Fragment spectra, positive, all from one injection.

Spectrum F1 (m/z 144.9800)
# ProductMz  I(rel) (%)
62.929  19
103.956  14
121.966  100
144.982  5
Likely inorganic or metal-containing ion. This scan alone may not settle the call. Confidence 0.78. Observed at 667 s.

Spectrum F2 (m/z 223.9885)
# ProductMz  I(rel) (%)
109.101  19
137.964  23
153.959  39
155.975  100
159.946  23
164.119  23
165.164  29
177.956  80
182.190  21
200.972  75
Likely inorganic or metal-containing ion. Confidence 0.80. Observed at 707 s.

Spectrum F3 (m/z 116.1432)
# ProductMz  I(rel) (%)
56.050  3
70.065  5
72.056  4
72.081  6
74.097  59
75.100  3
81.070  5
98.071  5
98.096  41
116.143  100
Precursor loses C3H6 to 74.097. Likely formula C7H17N ([M+H]+, ion C7H18N+). Class: Organonitrogen compounds. This scan alone may not settle the call. Confidence 0.90. Observed at 705 s.

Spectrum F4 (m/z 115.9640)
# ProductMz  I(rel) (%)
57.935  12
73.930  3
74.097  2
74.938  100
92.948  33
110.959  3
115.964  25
Likely inorganic or metal-containing ion. Confidence 0.80. Observed at 709 s.

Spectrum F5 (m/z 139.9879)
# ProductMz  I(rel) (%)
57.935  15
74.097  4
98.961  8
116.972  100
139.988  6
Probably not a sample metabolite as such: nickel adduct ion, NiC4H6N2+. Confidence 0.60. Observed at 614 s.

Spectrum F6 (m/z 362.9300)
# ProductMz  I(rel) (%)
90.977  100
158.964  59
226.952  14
Probably not a sample metabolite as such: salt cluster ion, C2H9O10SNa6+. Confidence 0.97. Observed at 708 s.

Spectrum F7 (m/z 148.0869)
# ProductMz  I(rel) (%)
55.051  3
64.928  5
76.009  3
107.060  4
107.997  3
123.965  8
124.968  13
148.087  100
Ion formula probably C8H10N3+. Observed at 639 s.

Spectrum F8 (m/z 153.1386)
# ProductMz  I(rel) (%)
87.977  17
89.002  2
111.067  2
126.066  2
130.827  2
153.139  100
Ion formula probably C9H17N2+. This scan alone may not settle the call. Observed at 666 s.

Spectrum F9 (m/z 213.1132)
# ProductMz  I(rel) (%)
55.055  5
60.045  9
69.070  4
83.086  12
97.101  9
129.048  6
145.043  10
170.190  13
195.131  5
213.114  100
Composition C12H13N4+; not identified further. This ion alone may not settle the call. Observed at 708 s.

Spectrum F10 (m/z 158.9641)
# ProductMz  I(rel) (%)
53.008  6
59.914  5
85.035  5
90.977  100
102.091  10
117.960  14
Likely inorganic or metal-containing ion. Confidence 0.80. Observed at 647 s.

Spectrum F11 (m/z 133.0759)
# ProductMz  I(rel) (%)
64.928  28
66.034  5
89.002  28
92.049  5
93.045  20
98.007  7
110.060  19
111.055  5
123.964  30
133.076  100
Composition C8H9N2+; not identified further. Possibly formed in the source. Observed at 708 s.

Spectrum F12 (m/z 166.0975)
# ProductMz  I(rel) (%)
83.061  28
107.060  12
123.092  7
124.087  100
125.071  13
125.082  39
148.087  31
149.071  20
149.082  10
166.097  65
Precursor loses NH3 to 149.071, H2O to 148.087, C2H2O to 124.087. Likely formula C8H11N3O ([M+H]+, ion C8H12N3O+). Confidence 0.87. Observed at 704 s.
Ranked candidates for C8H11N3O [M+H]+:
- N-(2,5-dimethylpyrimidin-4-yl)acetamide, CC(=O)Nc1nc(C)ncc1C (in silico) (9%)
- CC(=O)Nc1cnc(C)nc1C (in silico) (4%)
- CC(=O)Nc1nc(C)cnc1C (in silico) (4%)
- none of these (83%)

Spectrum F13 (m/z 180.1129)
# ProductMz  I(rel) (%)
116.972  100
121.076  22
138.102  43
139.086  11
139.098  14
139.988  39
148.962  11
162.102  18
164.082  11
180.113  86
Precursor loses H2O to 162.102, C2H2O to 138.102. Ion formula probably C9H14N3O+. Observed at 704 s.

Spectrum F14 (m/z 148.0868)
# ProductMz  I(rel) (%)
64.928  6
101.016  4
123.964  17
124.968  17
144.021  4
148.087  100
Composition C8H10N3+; not identified further. This scan alone may not settle the call. Observed at 672 s.

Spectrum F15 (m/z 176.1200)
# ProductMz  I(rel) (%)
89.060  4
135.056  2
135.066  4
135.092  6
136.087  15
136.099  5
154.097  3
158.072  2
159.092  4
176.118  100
Ion formula probably C10H14N3+. Confidence 0.89. Observed at 705 s.

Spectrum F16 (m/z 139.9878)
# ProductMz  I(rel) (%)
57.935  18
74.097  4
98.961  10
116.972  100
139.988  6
Likely inorganic or metal-containing ion. Confidence 0.80. Observed at 644 s.

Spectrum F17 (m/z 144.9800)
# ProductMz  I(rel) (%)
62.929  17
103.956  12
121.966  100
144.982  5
Likely inorganic or metal-containing ion. This scan alone may not settle the call. Confidence 0.78. Observed at 637 s.

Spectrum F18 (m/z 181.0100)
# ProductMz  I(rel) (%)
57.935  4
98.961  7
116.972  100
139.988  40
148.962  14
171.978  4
Likely inorganic or metal-containing ion. Confidence 0.80. Observed at 664 s.

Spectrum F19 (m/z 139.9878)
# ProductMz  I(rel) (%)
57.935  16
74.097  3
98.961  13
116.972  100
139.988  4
Likely inorganic or metal-containing ion. This scan alone may not settle the call. Confidence 0.78. Observed at 709 s.

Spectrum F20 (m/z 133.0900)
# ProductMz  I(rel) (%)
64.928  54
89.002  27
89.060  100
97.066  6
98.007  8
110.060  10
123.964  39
Not annotated. Observed at 701 s.

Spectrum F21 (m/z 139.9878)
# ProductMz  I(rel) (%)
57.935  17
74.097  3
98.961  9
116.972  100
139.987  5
Likely inorganic or metal-containing ion. Confidence 0.80. Observed at 674 s.

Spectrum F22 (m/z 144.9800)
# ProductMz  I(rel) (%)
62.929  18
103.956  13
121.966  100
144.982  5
Likely inorganic or metal-containing ion. This scan alone may not settle the call. Confidence 0.78. Observed at 697 s.

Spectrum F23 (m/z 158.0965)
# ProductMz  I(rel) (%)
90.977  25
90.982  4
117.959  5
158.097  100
Likely inorganic or metal-containing ion. This scan alone may not settle the call. Confidence 0.78. Observed at 622 s.

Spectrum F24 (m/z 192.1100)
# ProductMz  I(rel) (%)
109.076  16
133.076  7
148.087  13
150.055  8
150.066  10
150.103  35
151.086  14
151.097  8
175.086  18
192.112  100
Low-mass fragments fit 150.103 C8H12N3+, 109.076 C6H9N2+. Observed at 704 s.

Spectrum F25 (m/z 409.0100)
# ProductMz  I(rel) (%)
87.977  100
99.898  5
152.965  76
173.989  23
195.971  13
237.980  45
Likely inorganic or metal-containing ion. Confidence 0.80. Observed at 663 s.

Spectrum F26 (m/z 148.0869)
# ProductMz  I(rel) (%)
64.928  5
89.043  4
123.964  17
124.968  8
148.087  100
Ion formula probably C8H10N3+. This scan alone may not settle the call. Observed at 608 s.

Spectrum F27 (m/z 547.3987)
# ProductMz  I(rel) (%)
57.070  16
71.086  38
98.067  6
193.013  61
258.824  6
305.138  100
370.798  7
Likely formula C33H54O6 ([M+H]+, ion C33H55O6+). Confidence 0.99. Observed at 606 s.
Ranked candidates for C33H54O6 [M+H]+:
- Tris(2-ethylhexyl)trimellitate, CCCCC(CC)COC(=O)c1ccc(C(=O)OCC(CC)CCCC)c(C(=O)OCC(CC)CCCC)c1 (30%)
- tris(6-methylheptyl) benzene-1,2,4-tricarboxylate, CC(C)CCCCCOC(=O)c1ccc(C(=O)OCCCCCC(C)C)c(C(=O)OCCCCCC(C)C)c1 (12%)
- trioctyl benzene-1,2,4-tricarboxylate, CCCCCCCCOC(=O)c1ccc(C(=O)OCCCCCCCC)c(C(=O)OCCCCCCCC)c1 (11%)
- tris(2-ethylhexyl) benzene-1,2,3-tricarboxylate, CCCCC(CC)COC(=O)c1cccc(C(=O)OCC(CC)CCCC)c1C(=O)OCC(CC)CCCC (4%)
- tris(6-methylheptyl) benzene-1,2,3-tricarboxylate, CC(C)CCCCCOC(=O)c1cccc(C(=O)OCCCCCC(C)C)c1C(=O)OCCCCCC(C)C (4%)
- none of these (39%)

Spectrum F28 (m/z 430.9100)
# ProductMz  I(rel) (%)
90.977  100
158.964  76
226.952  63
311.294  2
Likely inorganic or metal-containing ion. Confidence 0.80. Observed at 708 s.

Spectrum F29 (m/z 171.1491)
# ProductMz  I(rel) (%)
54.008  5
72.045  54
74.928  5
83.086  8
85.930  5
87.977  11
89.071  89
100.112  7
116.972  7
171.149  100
Likely formula C9H18N2O ([M+H]+, ion C9H19N2O+). Confidence 0.88. Observed at 654 s.
Ranked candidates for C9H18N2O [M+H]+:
- 3-Cyclohexyl-1,1-dimethylurea, CN(C)C(=O)NC1CCCCC1 (19%)
- none of these (81%)

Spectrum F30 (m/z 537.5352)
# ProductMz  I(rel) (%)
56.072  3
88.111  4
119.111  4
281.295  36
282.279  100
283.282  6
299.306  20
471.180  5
Tentatively N-[2-(hexadecanoylamino)ethyl]hexadecanamide, CCCCCCCCCCCCCCCC(=O)NCCNC(=O)CCCCCCCCCCCCCCC or a related isomer (C34H68N2O2, [M+H]+). Class: Fatty Acyls. Confidence 0.68. Observed at 657 s.
Ranked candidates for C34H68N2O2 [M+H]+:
- N-[2-(hexadecanoylamino)ethyl]hexadecanamide, CCCCCCCCCCCCCCCC(=O)NCCNC(=O)CCCCCCCCCCCCCCC (68%)
- none of these (32%)

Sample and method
Organism: Mus musculus
Acquired on: Q Exactive
Preparation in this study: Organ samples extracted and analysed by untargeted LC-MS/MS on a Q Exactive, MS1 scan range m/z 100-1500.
Study design: Mice received a single intraperitoneal dose of ampicillin, vancomycin or PBS control, and organs were sampled 1 or 6 days later. This dataset holds non-gut and urogenital organ samples, analysed by untargeted LC-MS/MS to see how antibiotics change the metabolome across the body.
Sample: material: brain; sex: female
Dataset: ABX 3D Mouse Plates 22-28
Repository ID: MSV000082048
